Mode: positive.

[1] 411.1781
{"peaks": {"56.0499": [71, "C3H6N+"], "60.0450": [62, "C2H6NO+"], "70.0654": [630, "C4H8N+"], "72.0810": [288, "C4H10N+"], "81.0336": [88, "C5H5O+"], "84.0446": [158, "C4H6NO+"], "84.0808": [1000, "C5H10N+"], "85.0842": 60, "86.0965": [842, "C5H12N+"], "96.0444": [53, "C5H6NO+"], "97.0283": [69, "C5H5O2+"], "102.0548": [72, "C4H8NO2+"], "110.0713": 222, "114.0550": [57, "C5H8NO2+"], "115.0387": [53, "C5H7O3+"], "116.0705": [497, "C5H10NO2+"], "120.0809": [291, "C8H10N+"], "128.0704": [225, "C6H10NO2+"], "129.1021": [186, "C6H13N2O+"], "130.0862": 383, "136.0755": [542, "C8H10NO+"], "140.0683": 193, "148.0605": [54, "C5H10NO4+"], "157.0968": [67, "C7H13N2O2+"], "178.0483": 61, "182.0444": [94, "C8H8NO4+"], "249.1223": [55, "C13H17N2O3+"], "249.1594": [178, "C14H21N2O2+"], "250.1066": [318, "C13H16NO4+"], "250.1620": 55, "279.1354": [61, "C14H19N2O4+"], "357.1446": [220, "C19H21N2O5+ (loss of 3 H2O)"], "358.1122": 91, "375.1540": [90, "C19H23N2O6+ (loss of 2 H2O)"], "394.9724": 52, "411.1837": 58}}
Interpretation: Tentative composition C19H27N2O8+. A better scan would help confirm this. Retention time: 0.8 min.

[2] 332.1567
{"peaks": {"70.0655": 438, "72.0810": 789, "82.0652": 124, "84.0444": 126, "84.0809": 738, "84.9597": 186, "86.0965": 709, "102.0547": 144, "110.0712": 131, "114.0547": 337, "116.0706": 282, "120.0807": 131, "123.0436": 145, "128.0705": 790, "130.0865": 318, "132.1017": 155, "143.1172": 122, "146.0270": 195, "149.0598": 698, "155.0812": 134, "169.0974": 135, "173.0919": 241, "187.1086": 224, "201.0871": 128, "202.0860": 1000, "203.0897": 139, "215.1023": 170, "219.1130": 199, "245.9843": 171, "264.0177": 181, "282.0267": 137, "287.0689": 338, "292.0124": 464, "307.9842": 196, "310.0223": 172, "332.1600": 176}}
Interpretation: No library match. No formula scored well. By mass alone: 173.0919 C7H13N2O3+, 120.0807 C8H10N+, 116.0706 C5H10NO2+, 114.0547 C5H8NO2+, 102.0547 C4H8NO2+, 86.0965 C5H12N+, 84.0809 C5H10N+, 84.0444 C4H6NO+, 82.0652 C5H8N+, 72.0810 C4H10N+, 70.0655 C4H8N+. Retention time: 1.2 min.

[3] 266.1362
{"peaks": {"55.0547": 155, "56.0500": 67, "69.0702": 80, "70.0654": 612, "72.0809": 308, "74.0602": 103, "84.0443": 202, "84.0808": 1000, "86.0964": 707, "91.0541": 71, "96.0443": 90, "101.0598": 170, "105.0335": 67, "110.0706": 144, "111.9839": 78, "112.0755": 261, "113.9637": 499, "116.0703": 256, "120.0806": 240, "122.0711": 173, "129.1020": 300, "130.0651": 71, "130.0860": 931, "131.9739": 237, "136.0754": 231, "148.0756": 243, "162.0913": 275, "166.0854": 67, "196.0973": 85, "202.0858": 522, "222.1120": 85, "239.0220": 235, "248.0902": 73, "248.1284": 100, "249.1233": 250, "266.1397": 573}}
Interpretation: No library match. No formula scored well. By mass alone: 116.0703 C5H10NO2+, 110.0706 C5H8N3+, 101.0598 C5H9O2+, 86.0964 C5H12N+, 84.0808 C5H10N+, 84.0443 C4H6NO+, 74.0602 C3H8NO+, 72.0809 C4H10N+, 70.0654 C4H8N+, 69.0702 C5H9+, 56.0500 C3H6N+, 55.0547 C4H7+. Retention time: 1.2 min.

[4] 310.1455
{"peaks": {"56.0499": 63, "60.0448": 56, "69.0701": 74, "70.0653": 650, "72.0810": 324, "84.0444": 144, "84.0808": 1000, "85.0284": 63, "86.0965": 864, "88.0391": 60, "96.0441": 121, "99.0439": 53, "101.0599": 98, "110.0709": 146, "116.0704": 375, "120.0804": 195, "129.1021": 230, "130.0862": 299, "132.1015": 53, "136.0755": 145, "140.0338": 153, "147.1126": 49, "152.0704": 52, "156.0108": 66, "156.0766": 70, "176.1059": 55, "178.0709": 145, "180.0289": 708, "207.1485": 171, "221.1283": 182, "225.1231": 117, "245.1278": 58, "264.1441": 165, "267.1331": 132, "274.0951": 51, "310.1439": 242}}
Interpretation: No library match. No formula scored well. By mass alone: 140.0338 C6H6NO3+, 120.0804 C8H10N+, 116.0704 C5H10NO2+, 110.0709 C5H8N3+, 101.0599 C5H9O2+, 88.0391 C3H6NO2+, 86.0965 C5H12N+, 85.0284 C4H5O2+, 84.0808 C5H10N+, 84.0444 C4H6NO+, 72.0810 C4H10N+, 70.0653 C4H8N+, 69.0701 C5H9+, 60.0448 C2H6NO+, 56.0499 C3H6N+. Retention time: 1.2 min.

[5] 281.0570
{"peaks": {"55.0546": [57, "C4H7+"], "56.0499": [59, "C3H6N+"], "60.0448": [30, "C2H6NO+"], "70.0290": [95, "C3H4NO+"], "70.0654": [254, "C4H8N+"], "72.0811": [215, "C4H10N+"], "84.0444": [76, "C4H6NO+"], "84.0808": [454, "C5H10N+"], "86.0964": [361, "C5H12N+"], "88.0392": [65, "C3H6NO2+"], "88.0758": [32, "C4H10NO+"], "101.0597": [32, "C5H9O2+"], "110.0715": 34, "116.0706": [137, "C5H10NO2+"], "120.0807": [538, "C8H10N+"], "129.1018": [134, "C6H13N2O+"], "130.0649": [32, "C9H8N+"], "130.0859": 81, "136.0757": [127, "C8H10NO+"], "147.0916": [128, "C9H11N2+"], "166.0861": [154, "C9H12NO2+"], "177.1379": 31, "195.1124": 147, "200.0707": 76, "210.0192": [59, "C7H9NNaO3S+ (loss of C3H5NO)"], "221.1286": 65, "234.1134": 30, "235.1071": 144, "240.0175": [68, "C7H9N2NaO4S+•"], "246.0754": 35, "255.1330": 27, "258.0273": 30, "263.1376": 68, "264.0870": 34, "264.1217": 35, "281.0563": [1000, "C10H14N2NaO4S+ precursor"]}}
Interpretation: Ion C10H14N2NaO4S+, likely [M+Na]+ of C10H14N2O4S; structure open. Another ion of the same compound would help confirm this. Retention time: 1.3 min.

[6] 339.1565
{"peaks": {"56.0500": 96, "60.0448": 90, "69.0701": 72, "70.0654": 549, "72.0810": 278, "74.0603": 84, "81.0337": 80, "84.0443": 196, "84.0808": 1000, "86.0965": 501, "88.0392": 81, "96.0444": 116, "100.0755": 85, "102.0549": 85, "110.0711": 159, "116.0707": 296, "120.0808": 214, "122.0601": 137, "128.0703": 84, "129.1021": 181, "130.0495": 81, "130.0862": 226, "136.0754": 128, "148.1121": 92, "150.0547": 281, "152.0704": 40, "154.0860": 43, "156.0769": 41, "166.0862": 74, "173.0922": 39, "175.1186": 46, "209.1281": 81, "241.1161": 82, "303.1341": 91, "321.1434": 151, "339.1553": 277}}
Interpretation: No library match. Tentative formulas, best first: C16H23N2O6+ 0.20. By mass alone: 148.1121 C10H14N+, 130.0495 C5H8NO3+, 120.0808 C8H10N+, 116.0707 C5H10NO2+, 102.0549 C4H8NO2+, 88.0392 C3H6NO2+, 86.0965 C5H12N+, 84.0808 C5H10N+, 84.0443 C4H6NO+, 81.0337 C5H5O+, 74.0603 C3H8NO+, 72.0810 C4H10N+, 70.0654 C4H8N+, 69.0701 C5H9+, 60.0448 C2H6NO+, 56.0500 C3H6N+. Retention time: 1.4 min.

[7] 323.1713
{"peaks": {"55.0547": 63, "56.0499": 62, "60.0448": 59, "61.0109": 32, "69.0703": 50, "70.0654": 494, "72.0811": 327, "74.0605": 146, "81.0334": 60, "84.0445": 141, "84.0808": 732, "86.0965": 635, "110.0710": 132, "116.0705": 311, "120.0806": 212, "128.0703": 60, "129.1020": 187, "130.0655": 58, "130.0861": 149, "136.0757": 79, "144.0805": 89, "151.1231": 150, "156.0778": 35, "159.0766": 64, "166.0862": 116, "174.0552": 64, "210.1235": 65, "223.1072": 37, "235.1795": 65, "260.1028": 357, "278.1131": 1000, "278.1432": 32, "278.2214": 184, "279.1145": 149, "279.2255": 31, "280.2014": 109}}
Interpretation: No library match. Tentative formulas, best first: C15H23N4O4+ 0.16. Precursor loses C2H7N to 278.1131. By mass alone: 151.1231 C9H15N2+, 144.0805 C10H10N+, 130.0655 C9H8N+, 120.0806 C8H10N+, 116.0705 C5H10NO2+, 86.0965 C5H12N+, 84.0808 C5H10N+, 84.0445 C4H6NO+, 74.0605 C3H8NO+, 72.0811 C4H10N+, 70.0654 C4H8N+, 69.0703 C5H9+, 60.0448 C2H6NO+, 56.0499 C3H6N+, 55.0547 C4H7+. Retention time: 1.5 min.

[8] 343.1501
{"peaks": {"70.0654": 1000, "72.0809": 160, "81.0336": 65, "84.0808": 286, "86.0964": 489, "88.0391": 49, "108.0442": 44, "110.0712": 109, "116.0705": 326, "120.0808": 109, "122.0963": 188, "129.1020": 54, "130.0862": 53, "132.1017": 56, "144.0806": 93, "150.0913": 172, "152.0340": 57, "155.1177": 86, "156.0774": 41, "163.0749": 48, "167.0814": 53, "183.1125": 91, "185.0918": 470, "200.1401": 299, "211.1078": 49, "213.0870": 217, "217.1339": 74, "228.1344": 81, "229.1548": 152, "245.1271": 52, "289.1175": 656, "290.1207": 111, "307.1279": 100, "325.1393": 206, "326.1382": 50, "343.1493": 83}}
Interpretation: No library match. Tentative formulas, best first: C15H23N2O7+ 0.65. The first would be C15H22N2O7 as [M+H]+. If C15H23N2O7+: fragments: 325.1393 C15H21N2O6+, 307.1279 C15H19N2O5+, 289.1175 C15H17N2O4+, 245.1271 C14H17N2O2+, 229.1548 C11H21N2O3+, 217.1339 C13H17N2O+, 213.0870 C9H13N2O4+, 211.1078 C10H15N2O3+, 185.0918 C8H13N2O3+, 183.1125 C9H15N2O2+, 167.0814 C8H11N2O2+, 163.0749 C10H11O2+, 155.1177 C8H15N2O+, 152.0340 C7H6NO3+, 150.0913 C9H12NO+, 144.0806 C10H10N+, 132.1017 C6H14NO2+, 129.1020 C6H13N2O+, 122.0963 C8H12N+, 120.0808 C8H10N+, 116.0705 C5H10NO2+, 108.0442 C6H6NO+, 88.0391 C3H6NO2+, 86.0964 C5H12N+, 84.0808 C5H10N+, 81.0336 C5H5O+, 72.0809 C4H10N+, 70.0654 C4H8N+. Precursor loses H2O to 325.1393, 2 H2O to 307.1279, 3 H2O to 289.1175. Retention time: 1.5 min.

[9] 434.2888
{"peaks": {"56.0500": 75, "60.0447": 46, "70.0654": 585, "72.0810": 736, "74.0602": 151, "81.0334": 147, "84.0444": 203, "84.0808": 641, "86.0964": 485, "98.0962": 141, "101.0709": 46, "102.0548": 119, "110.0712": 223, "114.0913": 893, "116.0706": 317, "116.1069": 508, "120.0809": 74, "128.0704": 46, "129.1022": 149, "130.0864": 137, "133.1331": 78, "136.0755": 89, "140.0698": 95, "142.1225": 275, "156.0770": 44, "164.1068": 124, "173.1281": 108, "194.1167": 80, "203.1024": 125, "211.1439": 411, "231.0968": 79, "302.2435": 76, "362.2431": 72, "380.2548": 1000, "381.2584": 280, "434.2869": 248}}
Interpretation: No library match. No formula scored well. By mass alone: 133.1331 C6H17N2O+, 120.0809 C8H10N+, 116.0706 C5H10NO2+, 102.0548 C4H8NO2+, 98.0962 C6H12N+, 86.0964 C5H12N+, 84.0808 C5H10N+, 84.0444 C4H6NO+, 74.0602 C3H8NO+, 72.0810 C4H10N+, 70.0654 C4H8N+, 56.0500 C3H6N+. Retention time: 1.5 min.

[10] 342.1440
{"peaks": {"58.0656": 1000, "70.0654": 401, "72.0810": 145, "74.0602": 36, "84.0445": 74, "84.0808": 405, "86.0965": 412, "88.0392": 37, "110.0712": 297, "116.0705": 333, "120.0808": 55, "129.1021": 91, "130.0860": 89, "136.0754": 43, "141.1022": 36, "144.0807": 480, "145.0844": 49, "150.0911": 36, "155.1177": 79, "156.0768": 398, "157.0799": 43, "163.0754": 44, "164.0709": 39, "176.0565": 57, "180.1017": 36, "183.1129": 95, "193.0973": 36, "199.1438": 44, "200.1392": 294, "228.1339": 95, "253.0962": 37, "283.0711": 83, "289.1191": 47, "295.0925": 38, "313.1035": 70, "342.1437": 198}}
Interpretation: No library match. Tentative formulas, best first: C18H20N3O4+ 0.67. The first would be C18H19N3O4 as [M+H]+. If C18H20N3O4+: main product ions: 289.1191 C15H17N2O4+, 283.0711 C15H11N2O4+, 183.1129 C9H15N2O2+, 163.0754 C10H11O2+, 156.0768 C6H10N3O2+, 155.1177 C8H15N2O+, 144.0807 C10H10N+, 136.0754 C8H10NO+, 129.1021 C6H13N2O+, 120.0808 C8H10N+, 116.0705 C5H10NO2+, 110.0712 C5H8N3+, 86.0965 C5H12N+, 84.0808 C5H10N+, 84.0445 C4H6NO+, 72.0810 C4H10N+, 70.0654 C4H8N+, 58.0656 C3H8N+. Retention time: 1.6 min.

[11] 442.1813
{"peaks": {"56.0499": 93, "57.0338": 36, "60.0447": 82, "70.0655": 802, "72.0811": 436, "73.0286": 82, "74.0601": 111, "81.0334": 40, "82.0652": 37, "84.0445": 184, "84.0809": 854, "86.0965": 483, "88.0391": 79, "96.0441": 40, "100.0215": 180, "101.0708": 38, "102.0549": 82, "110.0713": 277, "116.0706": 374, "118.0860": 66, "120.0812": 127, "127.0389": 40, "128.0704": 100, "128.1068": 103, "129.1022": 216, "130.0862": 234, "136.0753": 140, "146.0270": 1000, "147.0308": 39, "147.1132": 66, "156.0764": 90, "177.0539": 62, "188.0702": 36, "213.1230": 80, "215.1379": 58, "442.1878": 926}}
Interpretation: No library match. No formula scored well. By mass alone: 156.0764 C6H10N3O2+, 120.0812 C8H10N+, 118.0860 C5H12NO2+, 116.0706 C5H10NO2+, 102.0549 C4H8NO2+, 88.0391 C3H6NO2+, 86.0965 C5H12N+, 84.0809 C5H10N+, 84.0445 C4H6NO+, 74.0601 C3H8NO+, 73.0286 C3H5O2+, 72.0811 C4H10N+, 70.0655 C4H8N+, 60.0447 C2H6NO+, 56.0499 C3H6N+. Retention time: 1.6 min.

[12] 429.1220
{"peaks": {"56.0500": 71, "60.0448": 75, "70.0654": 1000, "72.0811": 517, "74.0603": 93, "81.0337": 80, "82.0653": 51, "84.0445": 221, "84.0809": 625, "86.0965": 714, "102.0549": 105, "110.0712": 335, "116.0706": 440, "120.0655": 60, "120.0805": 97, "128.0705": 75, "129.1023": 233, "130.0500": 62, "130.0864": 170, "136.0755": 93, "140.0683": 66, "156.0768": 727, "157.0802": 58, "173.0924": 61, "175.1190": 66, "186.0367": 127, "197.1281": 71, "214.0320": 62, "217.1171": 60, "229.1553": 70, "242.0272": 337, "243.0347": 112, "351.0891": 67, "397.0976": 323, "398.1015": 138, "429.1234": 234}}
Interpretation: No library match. Tentative formulas, best first: C20H21N4O5S+ 0.24. Precursor loses CH4O to 397.0976. By mass alone: 130.0500 C5H8NO3+, 120.0805 C8H10N+, 120.0655 C4H10NO3+, 116.0706 C5H10NO2+, 102.0549 C4H8NO2+, 86.0965 C5H12N+, 84.0809 C5H10N+, 84.0445 C4H6NO+, 82.0653 C5H8N+, 81.0337 C5H5O+, 74.0603 C3H8NO+, 72.0811 C4H10N+, 70.0654 C4H8N+, 60.0448 C2H6NO+, 56.0500 C3H6N+. Retention time: 1.6 min.

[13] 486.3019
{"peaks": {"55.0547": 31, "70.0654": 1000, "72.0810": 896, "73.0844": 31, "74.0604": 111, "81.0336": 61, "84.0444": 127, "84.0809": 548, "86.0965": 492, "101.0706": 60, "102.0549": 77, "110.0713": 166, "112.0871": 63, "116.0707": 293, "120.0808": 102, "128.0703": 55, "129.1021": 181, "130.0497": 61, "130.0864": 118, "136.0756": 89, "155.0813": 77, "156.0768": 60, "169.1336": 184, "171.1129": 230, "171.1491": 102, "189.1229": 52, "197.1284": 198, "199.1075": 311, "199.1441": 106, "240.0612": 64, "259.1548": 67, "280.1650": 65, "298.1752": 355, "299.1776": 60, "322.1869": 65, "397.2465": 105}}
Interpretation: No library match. No formula scored well. By mass alone: 130.0497 C5H8NO3+, 120.0808 C8H10N+, 116.0707 C5H10NO2+, 102.0549 C4H8NO2+, 101.0706 C4H9N2O+, 86.0965 C5H12N+, 84.0809 C5H10N+, 84.0444 C4H6NO+, 81.0336 C5H5O+, 74.0604 C3H8NO+, 72.0810 C4H10N+, 70.0654 C4H8N+. Retention time: 1.6 min.

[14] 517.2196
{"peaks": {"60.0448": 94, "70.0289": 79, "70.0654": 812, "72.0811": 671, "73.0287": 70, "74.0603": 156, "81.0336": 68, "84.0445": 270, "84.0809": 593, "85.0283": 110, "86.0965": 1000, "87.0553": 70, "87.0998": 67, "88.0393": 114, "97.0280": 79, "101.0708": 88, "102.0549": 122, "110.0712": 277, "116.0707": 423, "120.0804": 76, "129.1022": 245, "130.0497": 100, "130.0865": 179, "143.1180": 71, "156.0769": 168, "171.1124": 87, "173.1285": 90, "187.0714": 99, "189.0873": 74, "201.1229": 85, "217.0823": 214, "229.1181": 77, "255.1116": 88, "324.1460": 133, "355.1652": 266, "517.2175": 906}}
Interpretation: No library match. No formula scored well. Precursor loses C6H10O5 to 355.1652. By mass alone: 143.1180 C7H15N2O+, 130.0497 C5H8NO3+, 120.0804 C8H10N+, 116.0707 C5H10NO2+, 102.0549 C4H8NO2+, 101.0708 C4H9N2O+, 88.0393 C3H6NO2+, 87.0553 C3H7N2O+, 86.0965 C5H12N+, 85.0283 C4H5O2+, 84.0809 C5H10N+, 84.0445 C4H6NO+, 74.0603 C3H8NO+, 73.0287 C3H5O2+, 72.0811 C4H10N+, 70.0654 C4H8N+, 70.0289 C3H4NO+, 60.0448 C2H6NO+. Retention time: 1.7 min.

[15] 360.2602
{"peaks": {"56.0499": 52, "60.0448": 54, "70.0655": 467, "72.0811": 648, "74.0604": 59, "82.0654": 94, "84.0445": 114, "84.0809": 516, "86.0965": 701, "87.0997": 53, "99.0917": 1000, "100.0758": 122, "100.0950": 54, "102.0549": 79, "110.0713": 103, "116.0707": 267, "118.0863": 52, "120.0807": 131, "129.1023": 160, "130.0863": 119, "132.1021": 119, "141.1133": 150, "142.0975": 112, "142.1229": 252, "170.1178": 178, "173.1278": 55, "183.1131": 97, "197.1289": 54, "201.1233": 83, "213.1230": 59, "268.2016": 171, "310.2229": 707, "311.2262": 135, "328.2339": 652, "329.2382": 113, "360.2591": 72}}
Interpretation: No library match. Tentative formulas, best first: C16H34N5O4+ 0.16. Precursor loses CH4O to 328.2339. By mass alone: 170.1178 C9H16NO2+, 142.1229 C8H16NO+, 132.1021 C6H14NO2+, 120.0807 C8H10N+, 118.0863 C5H12NO2+, 116.0707 C5H10NO2+, 102.0549 C4H8NO2+, 100.0758 C5H10NO+, 99.0917 C5H11N2+, 86.0965 C5H12N+, 84.0809 C5H10N+, 84.0445 C4H6NO+, 82.0654 C5H8N+, 74.0604 C3H8NO+, 72.0811 C4H10N+, 70.0655 C4H8N+, 60.0448 C2H6NO+, 56.0499 C3H6N+. Retention time: 1.8 min.

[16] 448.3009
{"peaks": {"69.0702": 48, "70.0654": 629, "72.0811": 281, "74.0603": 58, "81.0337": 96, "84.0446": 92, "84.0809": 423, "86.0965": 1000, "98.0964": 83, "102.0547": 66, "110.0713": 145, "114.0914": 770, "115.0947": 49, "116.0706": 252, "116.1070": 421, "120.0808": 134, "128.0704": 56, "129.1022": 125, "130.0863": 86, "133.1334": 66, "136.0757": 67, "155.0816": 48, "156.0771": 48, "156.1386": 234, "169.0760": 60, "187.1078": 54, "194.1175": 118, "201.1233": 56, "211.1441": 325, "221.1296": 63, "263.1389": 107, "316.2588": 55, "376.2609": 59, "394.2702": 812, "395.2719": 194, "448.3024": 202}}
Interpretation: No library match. No formula scored well. Precursor loses 3 H2O to 394.2702. By mass alone: 156.1386 C9H18NO+, 133.1334 C6H17N2O+, 120.0808 C8H10N+, 116.0706 C5H10NO2+, 102.0547 C4H8NO2+, 98.0964 C6H12N+, 86.0965 C5H12N+, 84.0809 C5H10N+, 84.0446 C4H6NO+, 81.0337 C5H5O+, 74.0603 C3H8NO+, 72.0811 C4H10N+, 70.0654 C4H8N+. Retention time: 1.9 min.

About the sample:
Organism or sample type: Mus musculus
MS platform: Q Exactive
Strain: C57BL/6N
Material: feces
Method: C18 UHPLC, Q Exactive, positive mode
Title: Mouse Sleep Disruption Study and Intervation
Keywords: Sleep Disruption
Repository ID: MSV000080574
